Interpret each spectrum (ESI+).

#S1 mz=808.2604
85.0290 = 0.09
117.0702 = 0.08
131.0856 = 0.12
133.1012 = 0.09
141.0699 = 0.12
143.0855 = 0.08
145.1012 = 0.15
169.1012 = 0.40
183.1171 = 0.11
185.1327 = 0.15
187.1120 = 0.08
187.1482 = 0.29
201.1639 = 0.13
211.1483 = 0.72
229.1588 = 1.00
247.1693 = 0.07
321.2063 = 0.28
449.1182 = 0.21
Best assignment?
Low-mass fragments fit 169.1012 C13H13+, 145.1012 C11H13+, 143.0855 C11H11+, 141.0699 C11H9+, 133.1012 C10H13+, 131.0856 C10H11+, 117.0702 C9H9+, 85.0290 C4H5O2+. No formula scored well. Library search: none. It comes off at 474 s.

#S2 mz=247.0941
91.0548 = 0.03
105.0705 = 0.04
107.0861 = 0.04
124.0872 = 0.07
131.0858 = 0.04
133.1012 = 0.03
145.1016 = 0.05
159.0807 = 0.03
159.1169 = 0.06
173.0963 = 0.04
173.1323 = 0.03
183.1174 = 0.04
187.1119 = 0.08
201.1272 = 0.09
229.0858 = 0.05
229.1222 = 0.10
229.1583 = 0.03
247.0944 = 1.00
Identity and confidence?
C12H16NaO4+; most likely C12H16O4 as [M+Na]+. No structure assigned. Estimated probability 0.84. It comes off at 452 s.
Fragment ions: 247.0944 = C12H16NaO4+ precursor; 173.0963 = C12H13O+ loss of H3NaO3; 159.0807 = C11H11O+ loss of CH5NaO3; 145.1016 = C11H13+; 133.1012 = C10H13+; 131.0858 = C10H11+; 107.0861 = C8H11+; 105.0705 = C8H9+; 91.0548 = C7H7+

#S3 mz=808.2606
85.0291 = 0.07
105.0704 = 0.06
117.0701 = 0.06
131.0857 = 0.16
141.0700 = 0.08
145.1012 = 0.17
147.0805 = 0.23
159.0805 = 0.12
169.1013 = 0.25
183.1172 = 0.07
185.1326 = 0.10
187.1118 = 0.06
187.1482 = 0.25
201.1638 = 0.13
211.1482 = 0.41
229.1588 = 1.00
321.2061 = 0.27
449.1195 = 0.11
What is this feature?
Low-mass fragments fit 169.1013 C13H13+, 159.0805 C11H11O+, 147.0805 C10H11O+, 145.1012 C11H13+, 141.0700 C11H9+, 131.0857 C10H11+, 117.0701 C9H9+, 105.0704 C8H9+, 85.0291 C4H5O2+. No formula scored well. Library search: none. It comes off at 461 s.

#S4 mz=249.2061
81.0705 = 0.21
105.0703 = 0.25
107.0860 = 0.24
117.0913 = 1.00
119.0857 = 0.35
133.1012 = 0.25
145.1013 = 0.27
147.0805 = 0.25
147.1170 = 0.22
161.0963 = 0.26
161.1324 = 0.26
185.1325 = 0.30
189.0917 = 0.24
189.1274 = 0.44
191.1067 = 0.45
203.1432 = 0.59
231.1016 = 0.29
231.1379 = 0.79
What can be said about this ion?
Best ion formula, uncertain: C13H29O4+. A better scan would help confirm this. It comes off at 473 s.

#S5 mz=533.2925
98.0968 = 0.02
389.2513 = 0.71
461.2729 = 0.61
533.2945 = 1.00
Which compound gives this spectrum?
C24H46NaO11+; most likely C24H46O11 as [M+Na]+. No structure assigned. Estimated probability 0.72. It comes off at 466 s.
Fragment ions: 533.2945 = C24H46NaO11+ precursor; 461.2729 = C21H42NaO9+ loss of C3H4O2; 389.2513 = C18H38NaO7+

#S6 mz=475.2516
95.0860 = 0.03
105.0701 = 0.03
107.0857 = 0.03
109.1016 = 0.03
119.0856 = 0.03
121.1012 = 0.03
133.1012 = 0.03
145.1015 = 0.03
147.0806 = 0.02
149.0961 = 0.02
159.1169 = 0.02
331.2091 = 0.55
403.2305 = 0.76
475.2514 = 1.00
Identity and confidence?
C21H40NaO10+; most likely C21H40O10 as [M+Na]+. No structure assigned. Estimated probability 0.80. It comes off at 455 s.
Fragment ions: 475.2514 = C21H40NaO10+ precursor; 403.2305 = C18H36NaO8+ loss of C3H4O2; 331.2091 = C15H32NaO6+; 105.0701 = C8H9+; 95.0860 = C7H11+

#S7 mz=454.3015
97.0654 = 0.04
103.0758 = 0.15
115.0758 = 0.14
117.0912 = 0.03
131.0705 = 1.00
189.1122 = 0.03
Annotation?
Best ion formula, uncertain: C21H44NO9+. Estimated probability 0.66. It comes off at 451 s.
Fragment ions: 131.0705 = C6H11O3+; 115.0758 = C6H11O2+; 103.0758 = C5H11O2+

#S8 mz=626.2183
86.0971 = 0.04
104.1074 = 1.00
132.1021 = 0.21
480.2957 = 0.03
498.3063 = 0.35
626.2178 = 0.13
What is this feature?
Low-mass fragments fit 132.1021 C6H14NO2+, 104.1074 C5H14NO+. No formula scored well. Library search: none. It comes off at 475 s.

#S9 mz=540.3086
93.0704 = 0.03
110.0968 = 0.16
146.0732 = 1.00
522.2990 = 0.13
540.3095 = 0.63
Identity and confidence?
Precursor loses H2O to 522.2990. Tentative formulas, best first: C28H47NO7P+ 0.85. Top candidate: [M+H]+ of C28H46NO7P. Assuming C28H47NO7P+: peaks explained: 522.2990 C28H45NO6P+, 110.0968 C7H12N+. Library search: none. It comes off at 445 s.

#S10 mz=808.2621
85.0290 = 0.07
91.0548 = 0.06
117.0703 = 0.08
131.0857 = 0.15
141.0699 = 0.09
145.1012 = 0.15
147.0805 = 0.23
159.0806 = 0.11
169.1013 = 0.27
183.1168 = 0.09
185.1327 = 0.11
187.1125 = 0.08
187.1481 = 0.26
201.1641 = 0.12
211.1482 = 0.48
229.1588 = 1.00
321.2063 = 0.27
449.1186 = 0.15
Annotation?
Low-mass fragments fit 169.1013 C13H13+, 147.0805 C10H11O+, 145.1012 C11H13+, 141.0699 C11H9+, 131.0857 C10H11+, 117.0703 C9H9+, 91.0548 C7H7+, 85.0290 C4H5O2+. No formula scored well. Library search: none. It comes off at 467 s.

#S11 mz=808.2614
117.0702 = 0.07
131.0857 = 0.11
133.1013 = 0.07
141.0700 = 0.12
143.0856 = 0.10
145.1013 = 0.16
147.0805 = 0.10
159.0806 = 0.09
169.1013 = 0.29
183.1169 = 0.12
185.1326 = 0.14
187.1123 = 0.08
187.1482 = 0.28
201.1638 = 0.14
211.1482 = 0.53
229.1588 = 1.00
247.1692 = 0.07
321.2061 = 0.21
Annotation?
Low-mass fragments fit 169.1013 C13H13+, 147.0805 C10H11O+, 145.1013 C11H13+, 143.0856 C11H11+, 141.0700 C11H9+, 133.1013 C10H13+, 131.0857 C10H11+, 117.0702 C9H9+. No formula scored well. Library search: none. It comes off at 449 s.

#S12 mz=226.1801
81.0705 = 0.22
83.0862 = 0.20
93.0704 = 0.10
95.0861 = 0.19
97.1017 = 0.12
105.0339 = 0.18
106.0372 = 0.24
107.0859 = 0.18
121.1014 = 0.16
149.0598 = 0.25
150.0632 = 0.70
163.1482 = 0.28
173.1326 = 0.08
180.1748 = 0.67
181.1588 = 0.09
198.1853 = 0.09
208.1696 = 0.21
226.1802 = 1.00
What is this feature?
Composition C13H24NO2+; not identified further. Estimated probability 1.00. It comes off at 447 s.
Fragment ions: 226.1802 = C13H24NO2+ precursor; 208.1696 = C13H22NO+ loss of H2O; 198.1853 = C12H24NO+ loss of CO; 181.1588 = C12H21O+ loss of CH3NO; 180.1748 = C12H22N+ loss of CH2O2; 173.1326 = C13H17+ loss of 2 H2O + NH3; 163.1482 = C12H19+ loss of CH5NO2; 121.1014 = C9H13+; 107.0859 = C8H11+; 105.0339 = C7H5O+; 97.1017 = C7H13+; 95.0861 = C7H11+; 93.0704 = C7H9+; 83.0862 = C6H11+; 81.0705 = C6H9+

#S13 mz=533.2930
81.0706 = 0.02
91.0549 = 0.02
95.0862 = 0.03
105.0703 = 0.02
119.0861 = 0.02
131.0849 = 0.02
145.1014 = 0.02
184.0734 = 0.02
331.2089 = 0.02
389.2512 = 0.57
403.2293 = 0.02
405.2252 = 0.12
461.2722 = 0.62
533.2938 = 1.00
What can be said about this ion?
C24H46NaO11+; most likely C24H46O11 as [M+Na]+. No structure assigned. Estimated probability 0.71. It comes off at 478 s.
Fragment ions: 533.2938 = C24H46NaO11+ precursor; 461.2722 = C21H42NaO9+ loss of C3H4O2; 389.2512 = C18H38NaO7+; 95.0862 = C7H11+

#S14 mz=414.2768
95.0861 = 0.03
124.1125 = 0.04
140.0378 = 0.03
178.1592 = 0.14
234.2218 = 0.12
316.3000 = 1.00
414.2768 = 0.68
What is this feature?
Best ion formula, uncertain: C22H41NO4P+. Estimated probability 0.53. It comes off at 487 s.
Fragment ions: 414.2768 = C22H41NO4P+ precursor; 316.3000 = C22H38N+ loss of H3PO4; 234.2218 = C16H28N+; 178.1592 = C12H20N+; 124.1125 = C8H14N+

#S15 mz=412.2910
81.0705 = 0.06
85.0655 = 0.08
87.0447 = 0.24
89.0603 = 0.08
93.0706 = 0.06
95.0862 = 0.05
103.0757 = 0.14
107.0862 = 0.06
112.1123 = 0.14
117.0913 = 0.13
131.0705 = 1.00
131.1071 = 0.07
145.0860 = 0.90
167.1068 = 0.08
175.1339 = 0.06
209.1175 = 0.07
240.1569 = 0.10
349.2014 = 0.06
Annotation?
C19H42NO8+; most likely C19H38O8 as [M+NH4]+. No structure assigned. A better scan would help confirm this. Estimated probability 0.76. It comes off at 461 s.
Structure candidates for C19H38O8 [M+NH4]+, most likely first: CCCCOCCOCCOCCOCCOCCOCCC(=O)OCC, p=33%; CCC(C)COCCOCCOCCOCCOCCOCCC(=O)OC, p=3%; none of these, p=64%
Fragment ions: 209.1175 = C12H17O3+; 175.1339 = C9H19O3+; 167.1068 = C10H15O2+; 145.0860 = C7H13O3+; 131.1071 = C7H15O2+; 131.0705 = C6H11O3+; 117.0913 = C6H13O2+; 107.0862 = C8H11+; 103.0757 = C5H11O2+; 95.0862 = C7H11+; 93.0706 = C7H9+; 89.0603 = C4H9O2+; 87.0447 = C4H7O2+; 85.0655 = C5H9O+; 81.0705 = C6H9+

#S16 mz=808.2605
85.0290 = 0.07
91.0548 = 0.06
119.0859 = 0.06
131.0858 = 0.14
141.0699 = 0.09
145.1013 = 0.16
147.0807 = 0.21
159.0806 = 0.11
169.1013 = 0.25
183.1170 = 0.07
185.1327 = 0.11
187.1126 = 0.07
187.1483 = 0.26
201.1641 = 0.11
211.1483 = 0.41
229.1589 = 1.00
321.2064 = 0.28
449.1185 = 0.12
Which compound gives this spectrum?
Low-mass fragments fit 169.1013 C13H13+, 145.1013 C11H13+, 141.0699 C11H9+, 131.0858 C10H11+, 119.0859 C9H11+, 91.0548 C7H7+, 85.0290 C4H5O2+. No formula scored well. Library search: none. It comes off at 467 s.

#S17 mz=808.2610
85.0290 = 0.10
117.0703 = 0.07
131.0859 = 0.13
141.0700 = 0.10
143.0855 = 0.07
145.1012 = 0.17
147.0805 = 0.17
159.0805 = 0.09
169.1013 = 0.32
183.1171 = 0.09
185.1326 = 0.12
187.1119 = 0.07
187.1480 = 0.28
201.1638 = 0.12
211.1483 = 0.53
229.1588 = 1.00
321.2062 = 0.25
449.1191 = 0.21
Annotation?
Low-mass fragments fit 169.1013 C13H13+, 159.0805 C11H11O+, 147.0805 C10H11O+, 145.1012 C11H13+, 143.0855 C11H11+, 141.0700 C11H9+, 131.0859 C10H11+, 117.0703 C9H9+, 85.0290 C4H5O2+. No formula scored well. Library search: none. It comes off at 468 s.

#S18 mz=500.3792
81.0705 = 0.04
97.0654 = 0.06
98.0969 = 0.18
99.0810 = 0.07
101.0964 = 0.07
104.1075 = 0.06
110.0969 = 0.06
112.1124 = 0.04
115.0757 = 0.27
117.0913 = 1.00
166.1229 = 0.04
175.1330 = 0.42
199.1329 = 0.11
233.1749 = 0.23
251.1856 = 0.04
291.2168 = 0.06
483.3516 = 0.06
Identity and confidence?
Likely PPG (8), CC(O)COC(C)COC(C)COC(C)COC(C)COC(C)COC(C)COC(C)CO (C24H50O9, [M+NH4]+). Estimated probability 0.74. It comes off at 481 s.
Structure candidates for C24H50O9 [M+NH4]+, most likely first: PPG (8), CC(O)COC(C)COC(C)COC(C)COC(C)COC(C)COC(C)COC(C)CO, p=74%; OCCCOCCCOCCCOCCCOCCCOCCCOCCCOCCCO, p=5%; CC(O)COC(C)COC(C)COC(C)COCC(C)OCC(C)OCC(C)OCC(C)O, p=4%; none of these, p=17%
Fragment ions: 233.1749 = C12H25O4+; 199.1329 = C11H19O3+; 175.1330 = C9H19O3+; 166.1229 = C10H16NO+; 117.0913 = C6H13O2+; 115.0757 = C6H11O2+; 101.0964 = C6H13O+; 99.0810 = C6H11O+; 97.0654 = C6H9O+; 81.0705 = C6H9+

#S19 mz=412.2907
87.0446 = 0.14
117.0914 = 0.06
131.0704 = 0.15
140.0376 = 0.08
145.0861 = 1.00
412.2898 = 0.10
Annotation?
C19H42NO8+; most likely C19H38O8 as [M+NH4]+. No structure assigned. Estimated probability 0.86. It comes off at 468 s.
Fragment ions: 412.2898 = C19H42NO8+ precursor; 145.0861 = C7H13O3+; 131.0704 = C6H11O3+; 117.0914 = C6H13O2+; 87.0446 = C4H7O2+

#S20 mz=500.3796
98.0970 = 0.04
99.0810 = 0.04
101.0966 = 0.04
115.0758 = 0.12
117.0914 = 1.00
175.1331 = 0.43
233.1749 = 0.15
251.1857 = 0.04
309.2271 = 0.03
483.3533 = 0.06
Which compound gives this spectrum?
Likely PPG (8), CC(O)COC(C)COC(C)COC(C)COC(C)COC(C)COC(C)COC(C)CO (C24H50O9, [M+NH4]+). Likely class: Organooxygen compounds. Estimated probability 0.77. It comes off at 464 s.
Structure candidates for C24H50O9 [M+NH4]+, most likely first: PPG (8), CC(O)COC(C)COC(C)COC(C)COC(C)COC(C)COC(C)COC(C)CO, p=77%; OCCCOCCCOCCCOCCCOCCCOCCCOCCCOCCCO, p=5%; CC(O)COC(C)COC(C)COC(C)COCC(C)OCC(C)OCC(C)OCC(C)O, p=4%; none of these, p=14%
Fragment ions: 483.3533 = C24H51O9+ loss of NH3; 233.1749 = C12H25O4+; 175.1331 = C9H19O3+; 117.0914 = C6H13O2+; 115.0758 = C6H11O2+; 99.0810 = C6H11O+

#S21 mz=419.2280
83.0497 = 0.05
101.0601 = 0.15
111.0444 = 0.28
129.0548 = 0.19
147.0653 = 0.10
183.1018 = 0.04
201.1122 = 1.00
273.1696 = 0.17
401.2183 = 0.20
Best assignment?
Likely (AA-BD)2 linear, O=C(O)CCCCC(=O)OCCCCOC(=O)CCCCC(=O)OCCCCO or a close isomer (C20H34O9, [M+H]+). Estimated probability 0.73. It comes off at 459 s.
Structure candidates for C20H34O9 [M+H]+, most likely first: (AA-BD)2 linear, O=C(O)CCCCC(=O)OCCCCOC(=O)CCCCC(=O)OCCCCO, p=18%; none of these, p=82%
Fragment ions: 401.2183 = C20H33O8+ loss of H2O; 273.1696 = C14H25O5+; 201.1122 = C10H17O4+; 183.1018 = C10H15O3+; 147.0653 = C6H11O4+; 129.0548 = C6H9O3+; 111.0444 = C6H7O2+; 101.0601 = C5H9O2+; 83.0497 = C5H7O+

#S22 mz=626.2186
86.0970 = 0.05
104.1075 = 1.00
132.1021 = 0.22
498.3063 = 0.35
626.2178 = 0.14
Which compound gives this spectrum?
Low-mass fragments fit 132.1021 C6H14NO2+, 104.1075 C5H14NO+. No formula scored well. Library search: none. It comes off at 481 s.

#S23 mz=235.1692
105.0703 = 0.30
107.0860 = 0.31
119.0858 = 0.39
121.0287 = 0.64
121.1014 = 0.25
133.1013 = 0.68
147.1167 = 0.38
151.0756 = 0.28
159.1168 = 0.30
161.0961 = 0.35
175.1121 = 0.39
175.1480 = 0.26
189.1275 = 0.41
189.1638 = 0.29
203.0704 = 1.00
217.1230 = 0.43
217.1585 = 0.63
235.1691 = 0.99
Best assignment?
C15H23O2+; most likely C15H22O2 as [M+H]+. No structure assigned. Estimated probability 0.84. It comes off at 461 s.
Fragment ions: 235.1691 = C15H23O2+ precursor; 217.1585 = C15H21O+ loss of H2O; 189.1638 = C14H21+ loss of CH2O2; 189.1275 = C13H17O+ loss of C2H6O; 175.1480 = C13H19+ loss of C2H4O2; 175.1121 = C12H15O+ loss of C3H8O; 161.0961 = C11H13O+ loss of C4H10O; 159.1168 = C12H15+ loss of C3H8O2; 151.0756 = C9H11O2+ loss of C6H12; 147.1167 = C11H15+ loss of C4H8O2; 133.1013 = C10H13+; 121.1014 = C9H13+; 121.0287 = C7H5O2+; 119.0858 = C9H11+; 107.0860 = C8H11+; 105.0703 = C8H9+

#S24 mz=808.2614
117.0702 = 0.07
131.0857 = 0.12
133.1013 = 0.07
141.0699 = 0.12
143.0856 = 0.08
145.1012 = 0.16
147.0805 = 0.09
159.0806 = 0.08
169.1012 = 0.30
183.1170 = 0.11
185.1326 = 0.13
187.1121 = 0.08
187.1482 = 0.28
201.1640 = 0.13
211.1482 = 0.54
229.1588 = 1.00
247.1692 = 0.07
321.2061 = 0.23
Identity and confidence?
Low-mass fragments fit 169.1012 C13H13+, 159.0806 C11H11O+, 147.0805 C10H11O+, 145.1012 C11H13+, 143.0856 C11H11+, 141.0699 C11H9+, 133.1013 C10H13+, 131.0857 C10H11+, 117.0702 C9H9+. No formula scored well. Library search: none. It comes off at 455 s.

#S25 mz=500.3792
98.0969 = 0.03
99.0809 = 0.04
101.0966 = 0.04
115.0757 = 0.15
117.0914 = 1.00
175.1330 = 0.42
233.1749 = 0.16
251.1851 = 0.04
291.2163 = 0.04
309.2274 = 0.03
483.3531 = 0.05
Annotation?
Likely PPG (8), CC(O)COC(C)COC(C)COC(C)COC(C)COC(C)COC(C)COC(C)CO (C24H50O9, [M+NH4]+). Estimated probability 0.77. It comes off at 469 s.
Structure candidates for C24H50O9 [M+NH4]+, most likely first: PPG (8), CC(O)COC(C)COC(C)COC(C)COC(C)COC(C)COC(C)COC(C)CO, p=77%; OCCCOCCCOCCCOCCCOCCCOCCCOCCCOCCCO, p=5%; CC(O)COC(C)COC(C)COC(C)COCC(C)OCC(C)OCC(C)OCC(C)O, p=4%; none of these, p=14%
Fragment ions: 483.3531 = C24H51O9+ loss of NH3; 233.1749 = C12H25O4+; 175.1330 = C9H19O3+; 117.0914 = C6H13O2+; 115.0757 = C6H11O2+; 99.0809 = C6H11O+

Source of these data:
Source given for the study: environmental samples
Acquired on: Q Exactive
Preparation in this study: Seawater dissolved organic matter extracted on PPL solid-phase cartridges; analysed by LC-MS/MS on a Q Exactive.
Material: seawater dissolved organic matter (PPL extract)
Extract: PPL solid phase extraction
Setting: coastal survey (SMART)
Dataset: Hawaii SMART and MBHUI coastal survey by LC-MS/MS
Keywords: DOM, Hawaii, Non-targeted LC-MS/MS
